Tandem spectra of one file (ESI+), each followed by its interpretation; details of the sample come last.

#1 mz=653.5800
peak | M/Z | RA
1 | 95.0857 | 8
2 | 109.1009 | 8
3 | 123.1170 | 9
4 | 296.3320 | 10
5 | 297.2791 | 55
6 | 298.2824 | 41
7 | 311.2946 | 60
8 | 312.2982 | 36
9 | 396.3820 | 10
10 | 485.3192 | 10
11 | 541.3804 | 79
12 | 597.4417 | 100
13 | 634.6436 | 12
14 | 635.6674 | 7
By mass alone: 123.1170 C9H15+, 109.1009 C8H13+, 95.0857 C7H11+. Retention 62.0 min.

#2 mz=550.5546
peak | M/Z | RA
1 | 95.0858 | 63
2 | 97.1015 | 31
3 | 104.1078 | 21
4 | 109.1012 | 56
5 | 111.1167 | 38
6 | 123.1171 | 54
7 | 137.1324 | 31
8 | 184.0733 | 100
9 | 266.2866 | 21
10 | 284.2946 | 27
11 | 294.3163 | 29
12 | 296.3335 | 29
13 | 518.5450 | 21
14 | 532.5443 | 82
Losses from the precursor: H2O to 532.5443. By mass alone: 137.1324 C10H17+, 123.1171 C9H15+, 111.1167 C8H15+, 109.1012 C8H13+, 104.1078 C5H14NO+, 97.1015 C7H13+, 95.0858 C7H11+. Commonly read as 104.1078 (choline), though other structures fit. Retention 62.0 min.

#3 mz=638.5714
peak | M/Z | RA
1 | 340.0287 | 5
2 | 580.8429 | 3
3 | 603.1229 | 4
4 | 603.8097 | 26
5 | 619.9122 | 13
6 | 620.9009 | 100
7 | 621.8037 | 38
Ion formula C39H76NO5+; adduct and structure open. A better scan would help confirm this. Some main peaks are unassigned, so the spectrum may be mixed. Retention 62.0 min.

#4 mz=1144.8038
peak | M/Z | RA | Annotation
1 | 97.0286 | 4 | C5H5O2+
2 | 252.2687 | 11 | C17H34N+
3 | 264.2689 | 97 | C18H34N+
4 | 280.3000 | 13 | C19H38N+
5 | 282.2796 | 11 | C18H36NO+
6 | 292.3002 | 100 | C20H38N+
7 | 310.3105 | 13 | C20H40NO+
8 | 628.6386 | 4 | 
9 | 640.6394 | 10 | C44H82NO+
10 | 642.6550 | 12 | C44H84NO+
11 | 658.6499 | 13 | C44H84NO2+
Ion formula probably C62H114NO17+. Retention 62.0 min.

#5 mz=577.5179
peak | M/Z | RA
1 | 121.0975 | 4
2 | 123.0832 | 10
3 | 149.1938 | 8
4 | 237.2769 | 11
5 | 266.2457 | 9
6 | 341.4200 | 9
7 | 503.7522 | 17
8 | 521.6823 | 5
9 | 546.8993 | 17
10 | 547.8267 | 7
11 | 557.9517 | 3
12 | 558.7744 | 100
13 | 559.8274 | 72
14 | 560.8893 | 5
Ion formula C37H69O4+; adduct and structure open. A better scan would help confirm this. Retention 62.1 min.

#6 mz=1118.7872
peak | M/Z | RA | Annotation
1 | 252.2687 | 11 | C17H34N+
2 | 264.2688 | 100 | C18H34N+
3 | 282.2794 | 13 | C18H36NO+
4 | 292.2997 | 17 | C20H38N+
5 | 614.6230 | 5 | 
6 | 616.6398 | 5 | C42H82NO+
7 | 632.6324 | 10 | C42H82NO2+
[M+H-H2O]+ of C60H113NO18; a weak lead is CCCCCCCCCCCCCC=CC(O)C(COC1OC(CO)C(OC2OC(CO)C(OC3OC(CO)C(O)C(O)C3O)C(O)C2O)C(O)C1O)NC(=O)CCCCCCCCCCCCCCCCCCCCCCC or something close to it. Likely class: Sphingolipids. Retention 62.2 min.
Candidates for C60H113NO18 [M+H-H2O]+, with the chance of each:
  CCCCCCCCCCCCCC=CC(O)C(COC1OC(CO)C(OC2OC(CO)C(OC3OC(CO)C(O)C(O)C3O)C(O)C2O)C(O)C1O)NC(=O)CCCCCCCCCCCCCCCCCCCCCCC, p=0.25
  CCCCCCCCCCCCCC=CC(O)C(COC1OC(CO)C(O)C(OC2OC(CO)C(O)C(O)C2O)C1OC1OC(CO)C(O)C(O)C1O)NC(=O)CCCCCCCCCCCCCCCCCCCCCCC, p=0.07
  CCCCCCCCCCCCCC=CC(O)C(COC1OC(COC2OC(CO)C(OC3OC(CO)C(O)C(O)C3O)C(O)C2O)C(O)C(O)C1O)NC(=O)CCCCCCCCCCCCCCCCCCCCCCC, p=0.06
  iGb3Cer d18:1/24:0, CCCCCCCCCCCCCC=CC(O)C(COC1OC(CO)C(OC2OC(CO)C(O)C(OC3OC(CO)C(O)C(O)C3O)C2O)C(O)C1O)NC(=O)CCCCCCCCCCCCCCCCCCCCCCC, p=0.06
  something else, p=0.56

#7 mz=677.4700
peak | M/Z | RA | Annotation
1 | 383.1410 | 6 | C22H24O4P+
2 | 439.2038 | 17 | C26H32O4P+
3 | 509.2818 | 26 | C31H42O4P+ loss of C12H24
4 | 565.3449 | 100 | C35H50O4P+ loss of C8H16
5 | 621.4072 | 17 | C39H58O4P+ loss of C4H8
Ion formula probably C43H66O4P+. Retention 62.2 min.

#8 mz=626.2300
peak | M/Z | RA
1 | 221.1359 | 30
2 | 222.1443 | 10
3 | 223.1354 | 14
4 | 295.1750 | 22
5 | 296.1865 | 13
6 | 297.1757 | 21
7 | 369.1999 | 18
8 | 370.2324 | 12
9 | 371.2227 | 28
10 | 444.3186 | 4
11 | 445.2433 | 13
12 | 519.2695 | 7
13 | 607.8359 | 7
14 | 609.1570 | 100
Likely siloxane background ion. A better scan would help confirm this. Retention 62.2 min.

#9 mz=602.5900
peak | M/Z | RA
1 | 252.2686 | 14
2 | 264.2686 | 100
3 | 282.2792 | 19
Ranked ion formulas (unconfirmed): C40H76NO2+ 0.76. If C40H76NO2+: peaks explained: 282.2792 C18H36NO+, 264.2686 C18H34N+, 252.2686 C17H34N+. Retention 62.2 min.

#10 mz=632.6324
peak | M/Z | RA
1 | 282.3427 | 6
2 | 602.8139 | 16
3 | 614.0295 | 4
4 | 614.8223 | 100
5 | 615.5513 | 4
Ion formula C42H82NO2+; adduct and structure open. A better scan would help confirm this. Some main peaks are unassigned, so the spectrum may be mixed. Retention 62.3 min.

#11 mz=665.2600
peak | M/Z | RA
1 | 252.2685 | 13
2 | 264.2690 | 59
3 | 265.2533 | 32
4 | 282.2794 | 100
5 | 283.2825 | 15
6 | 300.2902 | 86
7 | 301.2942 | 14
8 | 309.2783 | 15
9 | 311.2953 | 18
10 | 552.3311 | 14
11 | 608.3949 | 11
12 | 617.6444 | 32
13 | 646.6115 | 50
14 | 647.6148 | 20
No annotation. Retention 62.3 min.

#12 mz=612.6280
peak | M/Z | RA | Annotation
1 | 310.3467 | 15 | C21H44N+
2 | 324.3626 | 8 | C22H46N+
3 | 338.3781 | 28 | C23H48N+
4 | 356.3525 | 43 | C22H46NO2+
5 | 366.4095 | 23 | C25H52N+
6 | 384.3840 | 80 | C24H50NO2+
7 | 408.4565 | 8 | C28H58N+
8 | 412.4151 | 72 | C26H54NO2+
9 | 426.4309 | 10 | C27H56NO2+ loss of C12H26O
10 | 440.4466 | 7 | C28H58NO2+ loss of C11H24O
11 | 454.4623 | 14 | C29H60NO2+ loss of C10H22O
12 | 578.6234 | 7 | 
13 | 594.6190 | 11 | C39H80NO2+ loss of H2O
14 | 612.6292 | 100 | C39H82NO3+ (precursor)
Ion formula probably C39H82NO3+. Retention 62.4 min.

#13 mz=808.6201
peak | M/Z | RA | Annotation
1 | 95.0857 | 9 | C7H11+
2 | 109.1012 | 6 | C8H13+
3 | 121.1011 | 4 | C9H13+
4 | 184.0736 | 4 | C5H15NO4P+
5 | 292.3000 | 12 | C20H38N+
6 | 390.2769 | 19 | 
7 | 391.3213 | 7 | C25H43O3+
8 | 419.3520 | 100 | C27H47O3+
9 | 625.5160 | 3 | 
10 | 696.4268 | 3 | 
11 | 752.4871 | 5 | 
Ion formula probably C47H87NO7P+. Retention 62.4 min.

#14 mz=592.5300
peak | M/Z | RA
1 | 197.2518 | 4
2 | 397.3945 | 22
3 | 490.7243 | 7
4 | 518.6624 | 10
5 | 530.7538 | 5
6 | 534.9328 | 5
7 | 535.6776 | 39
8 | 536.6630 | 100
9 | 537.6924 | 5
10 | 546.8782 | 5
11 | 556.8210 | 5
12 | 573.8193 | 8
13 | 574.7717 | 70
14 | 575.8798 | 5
Likely inorganic or metal-containing ion. A better scan would help confirm this. Retention 62.4 min.

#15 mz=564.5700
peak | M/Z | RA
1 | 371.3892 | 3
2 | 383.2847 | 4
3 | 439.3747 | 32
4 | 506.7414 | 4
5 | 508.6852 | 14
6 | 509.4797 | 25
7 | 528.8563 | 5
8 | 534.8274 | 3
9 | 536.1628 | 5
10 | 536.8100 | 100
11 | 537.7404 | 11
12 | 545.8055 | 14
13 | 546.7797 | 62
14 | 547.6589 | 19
Ion formula C37H74NO2+; adduct and structure open. A better scan would help confirm this. Some main peaks are unassigned, so the spectrum may be mixed. Retention 62.5 min.

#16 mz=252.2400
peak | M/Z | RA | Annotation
1 | 98.0966 | 4 | C6H12N+ loss of C9H18N2
2 | 138.1278 | 8 | C9H16N+ loss of C6H14N2
3 | 140.1434 | 100 | C9H18N+ loss of C6H12N2
4 | 153.1387 | 49 | C9H17N2+ loss of C6H13N
5 | 155.1541 | 5 | C9H19N2+ loss of C6H11N
6 | 180.1747 | 15 | C12H22N+ loss of C3H8N2
7 | 195.1856 | 16 | C12H23N2+ loss of C3H7N
Ion C15H30N3+, likely [M+H]+ of C15H29N3; structure open. Retention 62.5 min.

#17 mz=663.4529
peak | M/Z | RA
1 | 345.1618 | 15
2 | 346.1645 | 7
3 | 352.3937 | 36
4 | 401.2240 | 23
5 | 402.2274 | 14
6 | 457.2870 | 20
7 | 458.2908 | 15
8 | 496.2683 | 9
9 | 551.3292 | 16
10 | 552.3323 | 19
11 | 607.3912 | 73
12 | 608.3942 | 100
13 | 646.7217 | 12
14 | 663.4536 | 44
Ion formula C42H64O4P+; adduct and structure open. A better scan would help confirm this. Retention 62.5 min.

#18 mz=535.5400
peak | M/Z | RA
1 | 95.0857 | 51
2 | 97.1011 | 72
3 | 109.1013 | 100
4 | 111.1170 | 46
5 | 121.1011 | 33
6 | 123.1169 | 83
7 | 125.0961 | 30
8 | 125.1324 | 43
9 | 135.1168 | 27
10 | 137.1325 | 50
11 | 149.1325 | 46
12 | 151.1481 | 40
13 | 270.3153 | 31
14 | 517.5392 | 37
By mass alone: 151.1481 C11H19+, 149.1325 C11H17+, 137.1325 C10H17+, 135.1168 C10H15+, 125.1324 C9H17+, 123.1169 C9H15+, 121.1011 C9H13+, 111.1170 C8H15+, 109.1013 C8H13+, 97.1011 C7H13+, 95.0857 C7H11+. Retention 62.6 min.

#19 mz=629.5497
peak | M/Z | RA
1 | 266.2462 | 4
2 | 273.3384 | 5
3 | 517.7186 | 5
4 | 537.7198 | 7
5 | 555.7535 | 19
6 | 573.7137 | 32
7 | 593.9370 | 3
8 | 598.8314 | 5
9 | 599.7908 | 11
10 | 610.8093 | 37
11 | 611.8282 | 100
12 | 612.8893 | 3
Likely inorganic or metal-containing ion. A better scan would help confirm this. Retention 62.6 min.

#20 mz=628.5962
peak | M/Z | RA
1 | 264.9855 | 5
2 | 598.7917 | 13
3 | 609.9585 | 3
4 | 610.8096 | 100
Likely inorganic or metal-containing ion. A better scan would help confirm this. Retention 62.7 min.

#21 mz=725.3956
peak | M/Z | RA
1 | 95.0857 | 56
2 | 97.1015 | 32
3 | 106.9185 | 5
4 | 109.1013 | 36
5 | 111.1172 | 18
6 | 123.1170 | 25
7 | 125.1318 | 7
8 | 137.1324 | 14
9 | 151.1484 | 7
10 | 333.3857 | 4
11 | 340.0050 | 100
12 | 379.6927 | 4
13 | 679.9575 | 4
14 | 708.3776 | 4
By mass alone: 151.1484 C11H19+, 137.1324 C10H17+, 125.1318 C9H17+, 123.1170 C9H15+, 111.1172 C8H15+, 109.1013 C8H13+, 97.1015 C7H13+, 95.0857 C7H11+. Retention 62.7 min.

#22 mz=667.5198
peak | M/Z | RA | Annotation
1 | 401.2239 | 5 | C24H34O3P+
2 | 429.2554 | 9 | C26H38O3P+
3 | 443.2709 | 11 | C27H40O3P+
4 | 457.2867 | 7 | C28H42O3P+
5 | 471.3022 | 11 | C29H44O3P+ loss of C14H28
6 | 485.3182 | 9 | C30H46O3P+ loss of C13H26
7 | 499.3338 | 25 | C31H48O3P+ loss of C12H24
8 | 555.3964 | 100 | C35H56O3P+ loss of C8H16
9 | 611.4594 | 28 | C39H64O3P+ loss of C4H8
10 | 667.5248 | 5 | C43H72O3P+ (precursor)
Ion formula probably C43H72O3P+. Retention 62.7 min.

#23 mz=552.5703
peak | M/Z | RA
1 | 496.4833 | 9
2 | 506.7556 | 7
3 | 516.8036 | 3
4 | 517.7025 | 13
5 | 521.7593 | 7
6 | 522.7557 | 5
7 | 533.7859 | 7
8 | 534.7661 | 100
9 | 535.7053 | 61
Ion formula probably C36H74NO2+. Retention 62.8 min.

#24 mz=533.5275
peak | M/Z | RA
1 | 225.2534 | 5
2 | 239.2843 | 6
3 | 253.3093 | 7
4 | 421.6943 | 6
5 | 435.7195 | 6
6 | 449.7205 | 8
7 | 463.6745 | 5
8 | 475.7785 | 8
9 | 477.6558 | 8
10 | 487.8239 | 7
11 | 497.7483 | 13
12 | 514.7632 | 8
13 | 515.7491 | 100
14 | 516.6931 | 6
Ion formula C36H69O2+; adduct and structure open. A better scan would help confirm this. Retention 62.9 min.

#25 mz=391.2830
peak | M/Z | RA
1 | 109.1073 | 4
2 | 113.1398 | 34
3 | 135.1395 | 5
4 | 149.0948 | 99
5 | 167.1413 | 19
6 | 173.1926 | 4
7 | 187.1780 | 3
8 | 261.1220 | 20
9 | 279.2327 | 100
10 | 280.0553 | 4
Ion formula probably C24H39O4+. A better scan would help confirm this. Retention 62.9 min.

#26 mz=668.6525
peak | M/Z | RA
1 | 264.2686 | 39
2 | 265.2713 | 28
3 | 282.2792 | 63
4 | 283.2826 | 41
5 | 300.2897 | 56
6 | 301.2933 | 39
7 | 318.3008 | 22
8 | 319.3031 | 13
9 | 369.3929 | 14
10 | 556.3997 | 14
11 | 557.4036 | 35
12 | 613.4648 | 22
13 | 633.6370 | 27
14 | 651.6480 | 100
Ion formula C42H86NO4+; adduct and structure open. Retention 63.0 min.

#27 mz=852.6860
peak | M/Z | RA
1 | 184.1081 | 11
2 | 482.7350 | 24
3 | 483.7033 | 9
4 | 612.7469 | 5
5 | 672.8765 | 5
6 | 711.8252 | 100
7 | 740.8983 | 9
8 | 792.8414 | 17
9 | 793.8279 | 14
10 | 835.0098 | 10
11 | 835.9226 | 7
Ion formula probably C50H95NO7P+. A better scan would help confirm this. Retention 63.1 min.

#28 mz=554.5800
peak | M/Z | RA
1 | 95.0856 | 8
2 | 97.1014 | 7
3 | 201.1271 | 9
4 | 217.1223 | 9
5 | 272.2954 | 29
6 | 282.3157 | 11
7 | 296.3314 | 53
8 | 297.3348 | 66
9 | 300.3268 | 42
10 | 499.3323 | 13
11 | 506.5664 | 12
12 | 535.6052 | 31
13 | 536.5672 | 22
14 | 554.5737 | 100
By mass alone: 97.1014 C7H13+, 95.0856 C7H11+. Retention 63.2 min.

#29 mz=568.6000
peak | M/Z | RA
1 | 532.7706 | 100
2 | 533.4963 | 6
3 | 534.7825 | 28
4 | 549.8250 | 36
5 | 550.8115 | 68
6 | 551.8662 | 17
Likely inorganic or metal-containing ion. Retention 63.2 min.

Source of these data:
Source: Homo sapiens
Mass spectrometer: LTQ Orbitrap Velos
Sample: material: primary human airway epithelial cells; treatment: mock infection; time: 24 h; method: lipidomics LC-MS/MS positive mode, HSS T3 column, LTQ Orbitrap Velos
Project: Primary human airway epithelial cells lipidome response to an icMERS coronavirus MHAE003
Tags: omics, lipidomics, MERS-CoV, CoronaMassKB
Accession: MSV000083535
